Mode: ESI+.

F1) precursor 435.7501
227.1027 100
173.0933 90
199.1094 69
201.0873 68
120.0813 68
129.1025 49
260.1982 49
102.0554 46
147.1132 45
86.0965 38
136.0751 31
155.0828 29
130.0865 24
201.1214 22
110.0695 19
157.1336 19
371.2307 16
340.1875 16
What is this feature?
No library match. No formula scored well. Small ions: 157.1336 C8H17N2O+, 147.1132 C6H15N2O2+, 130.0865 C6H12NO2+, 102.0554 C4H8NO2+, 86.0965 C5H12N+. Retention 3.1 min.

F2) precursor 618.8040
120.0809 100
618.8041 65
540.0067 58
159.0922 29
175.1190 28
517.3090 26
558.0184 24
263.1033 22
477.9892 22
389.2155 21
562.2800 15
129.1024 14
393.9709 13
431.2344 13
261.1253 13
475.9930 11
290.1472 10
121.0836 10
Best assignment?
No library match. No formula scored well. Small ions: 159.0922 C10H11N2+. Retention 3.5 min.

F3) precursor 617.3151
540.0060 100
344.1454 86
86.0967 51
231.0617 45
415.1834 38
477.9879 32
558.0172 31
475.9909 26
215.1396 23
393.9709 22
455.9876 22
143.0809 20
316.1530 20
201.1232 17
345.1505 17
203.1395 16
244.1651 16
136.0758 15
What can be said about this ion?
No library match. No formula scored well. Small ions: 86.0967 C5H12N+. Retention 3.2 min.

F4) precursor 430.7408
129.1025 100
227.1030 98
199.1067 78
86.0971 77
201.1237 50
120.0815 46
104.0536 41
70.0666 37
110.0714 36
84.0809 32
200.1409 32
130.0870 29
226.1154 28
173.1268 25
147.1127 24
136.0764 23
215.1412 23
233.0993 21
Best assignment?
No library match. No formula scored well. Small ions: 147.1127 C6H15N2O2+, 130.0870 C6H12NO2+, 110.0714 C5H8N3+, 86.0971 C5H12N+, 84.0809 C5H10N+. Retention 3.0 min.

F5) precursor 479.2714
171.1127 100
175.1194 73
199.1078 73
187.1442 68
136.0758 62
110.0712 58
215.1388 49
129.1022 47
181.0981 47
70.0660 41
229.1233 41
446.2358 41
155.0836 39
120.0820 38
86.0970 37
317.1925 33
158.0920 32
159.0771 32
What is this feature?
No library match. No formula scored well. Small ions: 159.0771 C6H11N2O3+, 110.0712 C5H8N3+, 86.0970 C5H12N+. Retention 2.9 min.

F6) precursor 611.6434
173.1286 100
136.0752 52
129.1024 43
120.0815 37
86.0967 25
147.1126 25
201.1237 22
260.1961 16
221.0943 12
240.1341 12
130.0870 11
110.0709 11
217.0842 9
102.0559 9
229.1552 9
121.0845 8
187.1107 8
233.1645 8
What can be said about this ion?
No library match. No formula scored well. Small ions: 173.1286 C8H17N2O2+, 147.1126 C6H15N2O2+, 130.0870 C6H12NO2+, 110.0709 C5H8N3+, 86.0967 C5H12N+. Retention 3.8 min.

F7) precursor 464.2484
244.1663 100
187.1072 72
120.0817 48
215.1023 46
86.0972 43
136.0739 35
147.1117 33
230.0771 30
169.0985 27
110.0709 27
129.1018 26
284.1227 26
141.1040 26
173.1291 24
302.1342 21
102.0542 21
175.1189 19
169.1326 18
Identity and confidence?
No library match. No formula scored well. Small ions: 173.1291 C8H17N2O2+, 110.0709 C5H8N3+, 86.0972 C5H12N+. Retention 3.0 min.

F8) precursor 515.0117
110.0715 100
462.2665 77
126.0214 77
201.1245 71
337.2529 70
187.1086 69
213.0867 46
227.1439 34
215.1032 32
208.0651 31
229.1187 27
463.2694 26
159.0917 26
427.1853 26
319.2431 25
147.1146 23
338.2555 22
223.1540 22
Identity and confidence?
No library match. No formula scored well. Small ions: 159.0917 C10H11N2+, 110.0715 C5H8N3+. Retention 3.9 min.

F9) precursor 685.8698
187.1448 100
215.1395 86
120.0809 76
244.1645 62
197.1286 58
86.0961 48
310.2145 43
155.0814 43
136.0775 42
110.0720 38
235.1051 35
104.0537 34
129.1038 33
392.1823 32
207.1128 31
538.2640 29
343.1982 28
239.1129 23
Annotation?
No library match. No formula scored well. Small ions: 86.0961 C5H12N+. Retention 3.8 min.

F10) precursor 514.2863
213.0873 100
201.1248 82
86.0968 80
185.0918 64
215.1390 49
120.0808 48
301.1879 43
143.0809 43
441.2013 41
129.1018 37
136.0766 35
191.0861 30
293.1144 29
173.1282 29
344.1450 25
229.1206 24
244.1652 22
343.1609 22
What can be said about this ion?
Ion formula probably C26H44NO7S+. A better scan would help confirm this. Some main peaks are unassigned, so the spectrum may be mixed. Retention 3.7 min.

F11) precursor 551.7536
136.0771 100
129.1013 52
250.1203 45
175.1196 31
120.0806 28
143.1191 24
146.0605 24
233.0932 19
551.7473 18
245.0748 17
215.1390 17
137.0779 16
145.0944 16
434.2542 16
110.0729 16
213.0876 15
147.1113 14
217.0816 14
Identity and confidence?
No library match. No formula scored well. Retention 2.9 min.

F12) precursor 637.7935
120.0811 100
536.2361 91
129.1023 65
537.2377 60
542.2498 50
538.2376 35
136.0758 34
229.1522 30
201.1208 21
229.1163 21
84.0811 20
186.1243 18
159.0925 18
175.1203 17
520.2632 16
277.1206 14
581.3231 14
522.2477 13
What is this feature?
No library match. No formula scored well. Small ions: 159.0925 C10H11N2+, 84.0811 C5H10N+. Retention 3.9 min.

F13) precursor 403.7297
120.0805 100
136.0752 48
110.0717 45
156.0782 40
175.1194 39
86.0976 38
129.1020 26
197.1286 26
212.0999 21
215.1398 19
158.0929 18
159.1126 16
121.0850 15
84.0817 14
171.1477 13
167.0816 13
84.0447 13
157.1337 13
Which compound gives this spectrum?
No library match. No formula scored well. Small ions: 167.0816 C8H11N2O2+, 158.0929 C6H12N3O2+, 157.1337 C8H17N2O+, 110.0717 C5H8N3+, 84.0447 C4H6NO+. Retention 2.8 min.

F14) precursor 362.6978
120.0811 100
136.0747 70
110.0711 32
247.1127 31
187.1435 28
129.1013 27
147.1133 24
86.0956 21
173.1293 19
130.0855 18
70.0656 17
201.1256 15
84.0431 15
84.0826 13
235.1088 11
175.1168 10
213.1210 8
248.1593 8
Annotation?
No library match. No formula scored well. Small ions: 147.1133 C6H15N2O2+, 110.0711 C5H8N3+, 70.0656 C4H8N+. Retention 2.8 min.

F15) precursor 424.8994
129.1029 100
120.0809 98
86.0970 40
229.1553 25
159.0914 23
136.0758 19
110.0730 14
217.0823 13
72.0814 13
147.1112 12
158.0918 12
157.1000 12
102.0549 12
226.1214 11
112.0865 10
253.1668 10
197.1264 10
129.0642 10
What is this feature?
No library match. No formula scored well. Small ions: 159.0914 C10H11N2+, 112.0865 C5H10N3+, 102.0549 C4H8NO2+, 86.0970 C5H12N+, 72.0814 C4H10N+. Retention 3.3 min.

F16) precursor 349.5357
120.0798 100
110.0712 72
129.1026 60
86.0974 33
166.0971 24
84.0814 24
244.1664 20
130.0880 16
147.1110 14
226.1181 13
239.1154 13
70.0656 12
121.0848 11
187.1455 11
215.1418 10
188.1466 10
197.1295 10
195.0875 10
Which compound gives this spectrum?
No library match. No formula scored well. Small ions: 110.0712 C5H8N3+, 84.0814 C5H10N+, 70.0656 C4H8N+. Retention 3.1 min.

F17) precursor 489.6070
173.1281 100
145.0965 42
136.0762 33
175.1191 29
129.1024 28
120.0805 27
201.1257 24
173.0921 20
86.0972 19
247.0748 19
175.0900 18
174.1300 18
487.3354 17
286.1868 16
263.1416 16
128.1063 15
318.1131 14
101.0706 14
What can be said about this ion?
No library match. No formula scored well. Small ions: 173.0921 C7H13N2O3+, 101.0706 C4H9N2O+, 86.0972 C5H12N+. Retention 3.9 min.

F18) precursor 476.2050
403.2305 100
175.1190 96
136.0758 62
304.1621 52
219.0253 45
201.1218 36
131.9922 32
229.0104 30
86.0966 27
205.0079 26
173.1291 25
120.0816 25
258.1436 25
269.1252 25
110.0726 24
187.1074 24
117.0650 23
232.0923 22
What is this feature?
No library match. No formula scored well. Small ions: 173.1291 C8H17N2O2+, 86.0966 C5H12N+. Retention 2.7 min.

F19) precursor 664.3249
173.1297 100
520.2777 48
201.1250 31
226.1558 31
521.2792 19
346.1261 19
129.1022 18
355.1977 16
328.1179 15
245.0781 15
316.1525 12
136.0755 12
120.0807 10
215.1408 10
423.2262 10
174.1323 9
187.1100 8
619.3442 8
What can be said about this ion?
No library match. Tentative formulas, best first: C32H52NNaO10P+ (88% of fragment height). Retention 3.4 min.

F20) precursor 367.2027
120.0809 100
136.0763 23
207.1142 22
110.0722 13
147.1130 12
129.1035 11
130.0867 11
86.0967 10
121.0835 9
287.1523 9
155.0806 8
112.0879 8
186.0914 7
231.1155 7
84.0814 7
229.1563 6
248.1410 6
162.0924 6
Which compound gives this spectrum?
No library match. No formula scored well. Small ions: 147.1130 C6H15N2O2+, 130.0867 C6H12NO2+, 86.0967 C5H12N+, 84.0814 C5H10N+. Retention 3.2 min.

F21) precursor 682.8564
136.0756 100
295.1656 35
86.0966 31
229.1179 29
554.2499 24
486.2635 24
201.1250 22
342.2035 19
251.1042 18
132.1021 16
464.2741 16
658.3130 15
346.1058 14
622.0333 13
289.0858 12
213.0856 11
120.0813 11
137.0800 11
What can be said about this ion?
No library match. No formula scored well. Small ions: 132.1021 C6H14NO2+, 86.0966 C5H12N+. Retention 4.0 min.

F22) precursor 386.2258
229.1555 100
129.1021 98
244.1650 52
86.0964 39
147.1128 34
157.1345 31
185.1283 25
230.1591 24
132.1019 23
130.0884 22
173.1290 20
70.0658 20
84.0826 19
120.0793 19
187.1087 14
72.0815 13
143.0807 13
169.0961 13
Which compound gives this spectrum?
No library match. No formula scored well. Small ions: 173.1290 C8H17N2O2+, 157.1345 C8H17N2O+, 147.1128 C6H15N2O2+, 132.1019 C6H14NO2+, 86.0964 C5H12N+, 72.0815 C4H10N+, 70.0658 C4H8N+. Retention 3.0 min.

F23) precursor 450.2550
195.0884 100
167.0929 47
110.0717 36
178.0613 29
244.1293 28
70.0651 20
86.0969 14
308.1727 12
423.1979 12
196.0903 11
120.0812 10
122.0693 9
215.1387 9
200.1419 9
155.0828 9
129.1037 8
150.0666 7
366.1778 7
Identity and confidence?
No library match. No formula scored well. Small ions: 167.0929 C7H11N4O+, 110.0717 C5H8N3+, 86.0969 C5H12N+, 70.0651 C4H8N+. Retention 3.0 min.

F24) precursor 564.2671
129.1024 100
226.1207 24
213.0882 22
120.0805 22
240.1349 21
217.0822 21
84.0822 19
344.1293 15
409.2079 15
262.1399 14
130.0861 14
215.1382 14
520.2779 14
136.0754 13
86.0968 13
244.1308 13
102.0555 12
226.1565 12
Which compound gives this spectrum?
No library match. No formula scored well. Losses from the precursor: CO2 to 520.2779. Small ions: 102.0555 C4H8NO2+, 86.0968 C5H12N+. Retention 3.3 min.

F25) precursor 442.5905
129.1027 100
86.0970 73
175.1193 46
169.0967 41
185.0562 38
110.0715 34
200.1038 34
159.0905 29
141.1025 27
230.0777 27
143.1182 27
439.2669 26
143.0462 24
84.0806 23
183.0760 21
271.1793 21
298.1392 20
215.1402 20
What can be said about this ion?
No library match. No formula scored well. Small ions: 143.1182 C7H15N2O+, 141.1025 C7H13N2O+, 110.0715 C5H8N3+, 86.0970 C5H12N+, 84.0806 C5H10N+. Retention 3.0 min.

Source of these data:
Source: Mus musculus
Acquired on: impact
Sample: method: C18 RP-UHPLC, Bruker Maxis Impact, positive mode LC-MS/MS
